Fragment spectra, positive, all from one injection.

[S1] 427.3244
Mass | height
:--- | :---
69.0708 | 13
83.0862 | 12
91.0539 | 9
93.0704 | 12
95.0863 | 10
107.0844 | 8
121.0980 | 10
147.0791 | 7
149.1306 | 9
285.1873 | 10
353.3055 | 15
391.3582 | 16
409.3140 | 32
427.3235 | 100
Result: Best ion formula, uncertain: C28H43O3+. A better scan would help confirm this. It comes off at 8.5 min.

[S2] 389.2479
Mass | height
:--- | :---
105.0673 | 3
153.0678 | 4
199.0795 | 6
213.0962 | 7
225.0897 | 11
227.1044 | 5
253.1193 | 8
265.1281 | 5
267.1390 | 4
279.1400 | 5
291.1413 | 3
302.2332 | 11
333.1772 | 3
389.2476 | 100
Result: Best ion formula, uncertain: C27H33O2+. It comes off at 8.5 min.

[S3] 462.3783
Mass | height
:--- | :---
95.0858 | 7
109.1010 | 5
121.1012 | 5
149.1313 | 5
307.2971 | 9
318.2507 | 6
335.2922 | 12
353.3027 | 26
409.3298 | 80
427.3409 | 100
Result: Probably MG 22:1;O2, C25H48O6, as [M+NH4]+. Confidence 0.75. It comes off at 8.5 min.
Peaks:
  95.0858 C7H11+
  109.1010 C8H13+
  121.1012 C9H13+
  335.2922 C22H39O2+
  353.3027 C22H41O3+
  409.3298 C25H45O4+ (2 H2O + NH3 lost)
  427.3409 C25H47O5+ (H2O + NH3 lost)

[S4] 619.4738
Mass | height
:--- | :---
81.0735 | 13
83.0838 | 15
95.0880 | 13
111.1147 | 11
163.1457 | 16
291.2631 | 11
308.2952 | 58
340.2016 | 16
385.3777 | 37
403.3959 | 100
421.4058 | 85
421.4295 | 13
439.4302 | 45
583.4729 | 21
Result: Best ion formula, uncertain: C34H67O9+. A better scan would help confirm this. It comes off at 8.5 min.

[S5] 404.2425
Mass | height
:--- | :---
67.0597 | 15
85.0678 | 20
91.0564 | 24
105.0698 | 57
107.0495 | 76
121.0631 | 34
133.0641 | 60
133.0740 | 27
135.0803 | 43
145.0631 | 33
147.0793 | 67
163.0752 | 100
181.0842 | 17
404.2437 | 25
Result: C23H34NO5+; most likely C23H33NO5 as [M+H]+. No structure assigned. Confidence 0.86. It comes off at 8.6 min.
Peaks:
  105.0698 C8H9+
  107.0495 C7H7O+
  133.0641 C9H9O+
  135.0803 C9H11O+
  147.0793 C10H11O+
  163.0752 C10H11O2+
  404.2437 C23H34NO5+ precursor

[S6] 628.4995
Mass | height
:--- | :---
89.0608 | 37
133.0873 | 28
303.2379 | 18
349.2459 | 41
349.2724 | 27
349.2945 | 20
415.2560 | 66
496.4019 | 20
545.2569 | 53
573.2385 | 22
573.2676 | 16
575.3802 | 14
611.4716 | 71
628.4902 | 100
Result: Losses from the precursor: NH3 to 611.4716. By mass alone: 89.0608 C4H9O2+. It comes off at 8.5 min.

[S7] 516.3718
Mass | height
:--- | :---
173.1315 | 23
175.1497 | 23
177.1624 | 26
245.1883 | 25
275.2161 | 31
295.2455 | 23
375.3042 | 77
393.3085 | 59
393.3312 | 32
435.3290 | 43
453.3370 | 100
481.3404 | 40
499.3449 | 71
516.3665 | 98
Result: Losses from the precursor: NH3 to 499.3449. It comes off at 8.6 min.

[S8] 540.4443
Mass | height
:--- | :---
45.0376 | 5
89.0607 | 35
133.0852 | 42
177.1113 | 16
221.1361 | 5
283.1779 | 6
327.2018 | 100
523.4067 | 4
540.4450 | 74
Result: [M+NH4]+ of C28H58O8; a weak lead is CCCCCCCCCCCCCCOCCOCCOCCOCCOCCOCCOCCO or something close to it. Class: Organooxygen compounds. Confidence 0.57. It comes off at 8.6 min.
Structure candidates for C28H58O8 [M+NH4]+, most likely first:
  CCCCCCCCCCCCCCOCCOCCOCCOCCOCCOCCOCCO 57%
  not listed 43%
Peaks:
  327.2018 C14H31O8+
  540.4450 C28H62NO8+ precursor

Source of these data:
MS platform: TripleTOF 5600
This injection: method: positive mode, TripleTOF 5600; run type: pooled QC
Data set: Nitrogen deposition soil samples
Repository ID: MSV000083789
